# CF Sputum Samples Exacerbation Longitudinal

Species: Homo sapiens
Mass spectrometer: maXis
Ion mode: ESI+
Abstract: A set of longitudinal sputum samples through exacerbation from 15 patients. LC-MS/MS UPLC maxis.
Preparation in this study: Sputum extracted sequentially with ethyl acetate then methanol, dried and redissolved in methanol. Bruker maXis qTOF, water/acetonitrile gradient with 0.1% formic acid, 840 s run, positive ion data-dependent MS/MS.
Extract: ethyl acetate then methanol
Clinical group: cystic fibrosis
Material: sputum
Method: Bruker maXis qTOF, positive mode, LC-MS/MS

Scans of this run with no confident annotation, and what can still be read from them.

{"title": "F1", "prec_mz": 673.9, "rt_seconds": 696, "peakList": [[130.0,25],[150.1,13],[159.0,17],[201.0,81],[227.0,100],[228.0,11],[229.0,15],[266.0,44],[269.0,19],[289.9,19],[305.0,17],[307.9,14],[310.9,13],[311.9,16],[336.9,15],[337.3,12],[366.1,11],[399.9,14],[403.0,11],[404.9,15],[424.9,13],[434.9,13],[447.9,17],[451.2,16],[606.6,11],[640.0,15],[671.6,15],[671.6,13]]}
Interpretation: Likely inorganic or metal-containing ion.

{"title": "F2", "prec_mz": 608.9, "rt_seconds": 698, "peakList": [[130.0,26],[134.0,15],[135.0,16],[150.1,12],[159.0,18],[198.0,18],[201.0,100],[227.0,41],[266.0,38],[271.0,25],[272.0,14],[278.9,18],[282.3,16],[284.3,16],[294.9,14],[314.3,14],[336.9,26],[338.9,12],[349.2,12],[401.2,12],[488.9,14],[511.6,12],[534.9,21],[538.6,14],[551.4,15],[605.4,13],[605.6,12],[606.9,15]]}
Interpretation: Likely inorganic or metal-containing ion.

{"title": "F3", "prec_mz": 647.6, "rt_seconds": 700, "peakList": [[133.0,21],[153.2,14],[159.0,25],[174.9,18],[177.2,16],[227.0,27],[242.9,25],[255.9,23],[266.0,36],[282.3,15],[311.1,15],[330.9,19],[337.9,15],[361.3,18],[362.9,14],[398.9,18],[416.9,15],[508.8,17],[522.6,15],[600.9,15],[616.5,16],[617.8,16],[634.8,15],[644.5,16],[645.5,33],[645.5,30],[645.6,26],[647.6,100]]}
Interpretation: Likely inorganic or metal-containing ion.

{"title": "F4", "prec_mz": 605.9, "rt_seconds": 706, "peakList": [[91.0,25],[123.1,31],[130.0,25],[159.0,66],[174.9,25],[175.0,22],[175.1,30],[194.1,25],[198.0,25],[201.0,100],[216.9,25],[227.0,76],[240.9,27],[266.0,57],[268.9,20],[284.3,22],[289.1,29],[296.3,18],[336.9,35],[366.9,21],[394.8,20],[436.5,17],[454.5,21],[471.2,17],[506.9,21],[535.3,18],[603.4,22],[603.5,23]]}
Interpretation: Likely inorganic or metal-containing ion.

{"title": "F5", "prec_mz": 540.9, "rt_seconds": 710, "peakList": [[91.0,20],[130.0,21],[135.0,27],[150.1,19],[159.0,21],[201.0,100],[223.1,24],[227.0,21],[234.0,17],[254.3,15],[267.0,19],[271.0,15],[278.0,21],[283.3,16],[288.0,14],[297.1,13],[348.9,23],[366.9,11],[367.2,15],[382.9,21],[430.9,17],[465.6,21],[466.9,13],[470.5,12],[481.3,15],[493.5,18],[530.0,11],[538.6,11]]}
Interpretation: Likely inorganic or metal-containing ion.

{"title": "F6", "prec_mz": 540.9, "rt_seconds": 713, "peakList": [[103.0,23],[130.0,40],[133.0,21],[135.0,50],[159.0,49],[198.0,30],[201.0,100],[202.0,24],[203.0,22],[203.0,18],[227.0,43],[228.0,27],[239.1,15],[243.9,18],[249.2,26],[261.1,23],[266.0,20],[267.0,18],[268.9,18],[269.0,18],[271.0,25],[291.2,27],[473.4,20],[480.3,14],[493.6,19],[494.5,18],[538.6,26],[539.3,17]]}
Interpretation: Likely inorganic or metal-containing ion.

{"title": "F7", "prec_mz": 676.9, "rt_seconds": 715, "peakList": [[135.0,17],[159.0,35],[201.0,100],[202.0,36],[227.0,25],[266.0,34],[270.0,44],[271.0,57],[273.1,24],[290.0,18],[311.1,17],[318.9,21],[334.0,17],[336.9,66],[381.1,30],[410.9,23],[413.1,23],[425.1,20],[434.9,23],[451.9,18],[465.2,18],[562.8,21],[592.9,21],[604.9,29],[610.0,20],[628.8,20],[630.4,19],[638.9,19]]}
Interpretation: Likely inorganic or metal-containing ion.

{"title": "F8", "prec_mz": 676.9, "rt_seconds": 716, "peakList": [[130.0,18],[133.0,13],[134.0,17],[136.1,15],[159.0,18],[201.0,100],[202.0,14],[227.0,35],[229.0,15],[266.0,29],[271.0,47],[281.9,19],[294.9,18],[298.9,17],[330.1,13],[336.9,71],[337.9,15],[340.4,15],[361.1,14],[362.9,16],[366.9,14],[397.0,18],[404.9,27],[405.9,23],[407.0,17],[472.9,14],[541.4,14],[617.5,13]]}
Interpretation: Likely inorganic or metal-containing ion.

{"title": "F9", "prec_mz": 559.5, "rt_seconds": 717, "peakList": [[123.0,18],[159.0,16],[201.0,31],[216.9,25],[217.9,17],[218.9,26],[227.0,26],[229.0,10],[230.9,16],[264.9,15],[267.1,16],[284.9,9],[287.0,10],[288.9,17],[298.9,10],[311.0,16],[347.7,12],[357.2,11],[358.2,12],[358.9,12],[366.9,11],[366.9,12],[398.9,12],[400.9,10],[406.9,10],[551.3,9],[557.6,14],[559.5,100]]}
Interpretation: Likely inorganic or metal-containing ion.

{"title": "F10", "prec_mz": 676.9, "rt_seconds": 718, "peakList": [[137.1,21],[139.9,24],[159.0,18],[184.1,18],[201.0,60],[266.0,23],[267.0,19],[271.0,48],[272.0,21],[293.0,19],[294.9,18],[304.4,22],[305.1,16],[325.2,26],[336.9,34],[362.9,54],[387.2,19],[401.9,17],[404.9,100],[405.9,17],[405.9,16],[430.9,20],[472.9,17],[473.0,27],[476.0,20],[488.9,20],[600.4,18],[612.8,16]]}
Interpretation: Likely inorganic or metal-containing ion.

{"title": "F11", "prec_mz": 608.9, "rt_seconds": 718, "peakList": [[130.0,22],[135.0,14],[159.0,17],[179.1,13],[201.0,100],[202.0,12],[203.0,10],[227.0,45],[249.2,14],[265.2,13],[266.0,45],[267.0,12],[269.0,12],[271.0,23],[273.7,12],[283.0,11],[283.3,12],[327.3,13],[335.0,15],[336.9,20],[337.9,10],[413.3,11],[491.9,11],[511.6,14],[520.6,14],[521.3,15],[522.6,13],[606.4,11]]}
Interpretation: Likely inorganic or metal-containing ion.

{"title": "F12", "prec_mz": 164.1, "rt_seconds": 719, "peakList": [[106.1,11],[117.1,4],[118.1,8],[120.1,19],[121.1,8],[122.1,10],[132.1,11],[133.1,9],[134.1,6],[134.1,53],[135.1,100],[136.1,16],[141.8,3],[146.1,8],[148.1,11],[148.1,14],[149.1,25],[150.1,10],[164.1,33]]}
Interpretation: Composition C11H18N+; not identified further. This scan alone may not settle the call.

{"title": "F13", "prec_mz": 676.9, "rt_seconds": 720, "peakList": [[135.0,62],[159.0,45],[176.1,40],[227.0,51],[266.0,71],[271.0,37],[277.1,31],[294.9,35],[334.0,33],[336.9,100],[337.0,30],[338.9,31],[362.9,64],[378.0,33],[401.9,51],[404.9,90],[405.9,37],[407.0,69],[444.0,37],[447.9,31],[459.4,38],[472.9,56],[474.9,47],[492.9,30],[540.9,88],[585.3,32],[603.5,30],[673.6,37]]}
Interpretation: Likely inorganic or metal-containing ion.

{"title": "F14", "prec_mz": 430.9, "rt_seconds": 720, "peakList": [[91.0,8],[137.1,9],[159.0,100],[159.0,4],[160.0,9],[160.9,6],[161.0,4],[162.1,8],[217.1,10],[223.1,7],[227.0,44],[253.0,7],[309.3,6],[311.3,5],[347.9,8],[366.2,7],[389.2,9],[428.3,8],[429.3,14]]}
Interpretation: Likely inorganic or metal-containing ion.

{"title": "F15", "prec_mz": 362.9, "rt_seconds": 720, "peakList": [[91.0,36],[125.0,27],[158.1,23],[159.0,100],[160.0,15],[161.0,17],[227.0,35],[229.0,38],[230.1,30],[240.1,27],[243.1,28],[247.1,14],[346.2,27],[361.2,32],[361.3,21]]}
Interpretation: Likely inorganic or metal-containing ion. This scan alone may not settle the call.

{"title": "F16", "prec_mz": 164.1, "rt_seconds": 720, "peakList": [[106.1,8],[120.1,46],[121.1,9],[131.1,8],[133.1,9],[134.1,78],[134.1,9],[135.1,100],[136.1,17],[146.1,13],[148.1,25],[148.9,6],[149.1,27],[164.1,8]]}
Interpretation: Likely formula C11H17N ([M+H]+, ion C11H18N+). Likely class: Pyridines and derivatives. This scan alone may not settle the call.

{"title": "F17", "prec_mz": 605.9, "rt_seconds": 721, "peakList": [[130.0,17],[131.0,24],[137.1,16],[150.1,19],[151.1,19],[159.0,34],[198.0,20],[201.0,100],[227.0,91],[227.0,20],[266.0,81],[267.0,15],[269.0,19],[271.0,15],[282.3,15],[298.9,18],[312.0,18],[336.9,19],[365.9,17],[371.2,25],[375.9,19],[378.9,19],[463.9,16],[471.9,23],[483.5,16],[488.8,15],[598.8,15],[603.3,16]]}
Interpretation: Likely inorganic or metal-containing ion.

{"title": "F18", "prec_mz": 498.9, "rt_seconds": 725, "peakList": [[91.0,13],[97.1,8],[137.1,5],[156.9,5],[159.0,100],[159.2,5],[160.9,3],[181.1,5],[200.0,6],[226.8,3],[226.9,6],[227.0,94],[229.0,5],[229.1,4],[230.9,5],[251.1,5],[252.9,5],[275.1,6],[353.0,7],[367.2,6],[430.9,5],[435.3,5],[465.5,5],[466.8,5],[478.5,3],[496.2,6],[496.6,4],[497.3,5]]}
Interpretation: Likely inorganic or metal-containing ion.

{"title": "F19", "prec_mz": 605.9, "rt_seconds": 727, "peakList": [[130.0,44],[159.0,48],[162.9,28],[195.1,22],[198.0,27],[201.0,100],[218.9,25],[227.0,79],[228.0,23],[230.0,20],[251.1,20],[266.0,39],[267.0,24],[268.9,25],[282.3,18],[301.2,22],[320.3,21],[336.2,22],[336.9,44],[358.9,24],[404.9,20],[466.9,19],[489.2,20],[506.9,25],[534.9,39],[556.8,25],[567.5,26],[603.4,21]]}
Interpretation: Likely inorganic or metal-containing ion.
